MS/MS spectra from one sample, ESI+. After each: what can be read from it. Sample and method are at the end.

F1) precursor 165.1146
"165.113","100"[C8H13N4+ precursor] "148.086","47"[C8H10N3+ (NH3 lost)] "149.091","12" "121.965","8" "124.085","6"[C6H10N3+ (C2H3N lost)]
Assignment: Likely formula C8H12N4 ([M+H]+, ion C8H13N4+). A better scan would help confirm this. It comes off at 14.6 min.

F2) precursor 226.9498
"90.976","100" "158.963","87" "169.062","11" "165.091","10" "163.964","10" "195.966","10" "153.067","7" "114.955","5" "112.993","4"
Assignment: Reads as inorganic or metal-containing ion. It comes off at 14.5 min.

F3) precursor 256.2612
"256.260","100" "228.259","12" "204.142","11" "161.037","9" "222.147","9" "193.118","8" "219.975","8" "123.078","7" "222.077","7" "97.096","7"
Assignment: Tentative composition C16H34NO+. A better scan would help confirm this. It comes off at 9.1 min.

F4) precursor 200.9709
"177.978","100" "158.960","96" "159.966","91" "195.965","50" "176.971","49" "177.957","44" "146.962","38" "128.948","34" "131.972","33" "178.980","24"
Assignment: Reads as inorganic or metal-containing ion. It comes off at 14.8 min.

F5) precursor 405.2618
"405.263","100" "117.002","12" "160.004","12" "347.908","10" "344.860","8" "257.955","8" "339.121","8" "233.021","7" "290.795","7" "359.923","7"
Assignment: Tentative composition C22H38NaO5+. Another ion of the same compound would help confirm this. It comes off at 7.6 min.

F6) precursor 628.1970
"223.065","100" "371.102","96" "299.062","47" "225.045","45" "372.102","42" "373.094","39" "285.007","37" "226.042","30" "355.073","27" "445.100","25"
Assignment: Reads as siloxane background ion. It comes off at 11.3 min.

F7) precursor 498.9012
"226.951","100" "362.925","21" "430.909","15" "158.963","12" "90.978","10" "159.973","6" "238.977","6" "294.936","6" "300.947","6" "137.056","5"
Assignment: Reads as inorganic or metal-containing ion. It comes off at 14.6 min.

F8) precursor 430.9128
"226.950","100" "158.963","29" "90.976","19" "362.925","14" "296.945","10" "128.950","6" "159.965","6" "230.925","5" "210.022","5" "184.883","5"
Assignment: Reads as inorganic or metal-containing ion. It comes off at 14.6 min.

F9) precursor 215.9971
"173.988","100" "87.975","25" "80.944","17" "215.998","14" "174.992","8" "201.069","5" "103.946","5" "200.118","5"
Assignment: Reads as inorganic or metal-containing ion. A better scan would help confirm this. It comes off at 14.1 min.

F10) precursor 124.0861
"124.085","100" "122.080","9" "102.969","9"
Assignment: Ion formula C6H10N3+; adduct and structure open. A better scan would help confirm this. It comes off at 9.7 min.

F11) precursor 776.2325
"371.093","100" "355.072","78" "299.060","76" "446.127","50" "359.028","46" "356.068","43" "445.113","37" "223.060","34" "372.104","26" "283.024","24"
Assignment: Reads as siloxane background ion. A better scan would help confirm this. It comes off at 12.7 min.

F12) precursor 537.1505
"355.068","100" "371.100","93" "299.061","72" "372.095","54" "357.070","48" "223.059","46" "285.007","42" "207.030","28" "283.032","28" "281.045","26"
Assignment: Tentative composition C26H27FN2NaO6S+. Another ion of the same compound would help confirm this. It comes off at 10.3 min.

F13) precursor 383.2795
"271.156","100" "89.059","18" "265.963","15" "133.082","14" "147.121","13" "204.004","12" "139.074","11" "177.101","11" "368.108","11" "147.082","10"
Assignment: Ion formula C22H39O5+; adduct and structure open. A better scan would help confirm this. It comes off at 7.5 min.

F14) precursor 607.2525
"607.254","100"[C35H35N4O6+ precursor] "475.211","8"[C30H27N4O2+] "547.225","8"[C34H31N2O5+ (CH4N2O lost)] "445.205","5" "518.449","5" "519.227","5"[C33H31N2O4+ (C2H4N2O2 lost)] "488.217","4" "504.931","4" "419.154","4" "419.231","4"
Assignment: Tentative composition C35H35N4O6+. A better scan would help confirm this. It comes off at 9.0 min.

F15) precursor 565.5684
"282.279","100"[C18H36NO+] "565.567","94"[C36H73N2O2+ precursor] "310.310","59"[C20H40NO+] "281.292","20"[C18H37N2+] "299.306","19"[C18H39N2O+] "311.319","15" "283.281","14" "327.338","14"[C20H43N2O+] "309.326","9"[C20H41N2+] "311.279","5"
Assignment: [M+H]+ of C36H72N2O2; probably N-[2-(hexadecanoylamino)ethyl]octadecanamide, CCCCCCCCCCCCCCCCCC(=O)NCCNC(=O)CCCCCCCCCCCCCCC or a near isomer. It comes off at 13.1 min.
Ranked candidates for C36H72N2O2 [M+H]+: N-[2-(hexadecanoylamino)ethyl]octadecanamide, CCCCCCCCCCCCCCCCCC(=O)NCCNC(=O)CCCCCCCCCCCCCCC, p=72%; other, p=28%

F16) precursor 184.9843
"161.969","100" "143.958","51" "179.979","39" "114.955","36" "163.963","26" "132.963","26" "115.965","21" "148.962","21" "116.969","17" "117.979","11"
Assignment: Reads as inorganic or metal-containing ion. It comes off at 14.7 min.

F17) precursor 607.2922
"607.291","100"[C36H39N4O5+ precursor] "460.222","12" "461.231","11"[C30H29N4O+] "447.214","11" "533.249","10"[C33H33N4O3+ (C3H6O2 lost)] "535.268","6"[C33H35N4O3+ (C3H4O2 lost)] "536.276","6"[C35H38NO4+ (CHN3O lost)] "534.261","6"[C35H36NO4+ (CH3N3O lost)] "462.236","5" "431.182","4"
Assignment: Likely formula C36H38N4O5 ([M+H]+, ion C36H39N4O5+). Class: Tetrapyrroles and derivatives. A better scan would help confirm this. It comes off at 10.3 min.

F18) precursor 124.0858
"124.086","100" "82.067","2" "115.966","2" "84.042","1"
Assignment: Ion formula C6H10N3+; adduct and structure open. A better scan would help confirm this. It comes off at 13.0 min.

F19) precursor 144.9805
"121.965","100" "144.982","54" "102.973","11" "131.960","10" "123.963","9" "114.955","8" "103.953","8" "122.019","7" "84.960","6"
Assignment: Reads as inorganic or metal-containing ion. It comes off at 10.6 min.

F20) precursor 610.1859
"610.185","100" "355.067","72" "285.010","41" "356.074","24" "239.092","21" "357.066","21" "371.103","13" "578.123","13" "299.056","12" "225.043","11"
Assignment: Reads as siloxane background ion. A better scan would help confirm this. It comes off at 14.3 min.

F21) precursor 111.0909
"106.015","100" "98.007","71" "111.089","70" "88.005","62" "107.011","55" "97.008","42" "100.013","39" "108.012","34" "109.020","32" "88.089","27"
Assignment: Tentative composition C6H11N2+. A better scan would help confirm this. Much of the strong signal is not assigned to this ion. It comes off at 14.6 min.

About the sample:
Species: Citrus sinensis
Mass spectrometer: maXis 4G
Study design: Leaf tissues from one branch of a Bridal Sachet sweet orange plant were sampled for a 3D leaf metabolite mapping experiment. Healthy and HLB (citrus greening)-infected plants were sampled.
Run details: material: leaf; extract: ethanol (100%)
Data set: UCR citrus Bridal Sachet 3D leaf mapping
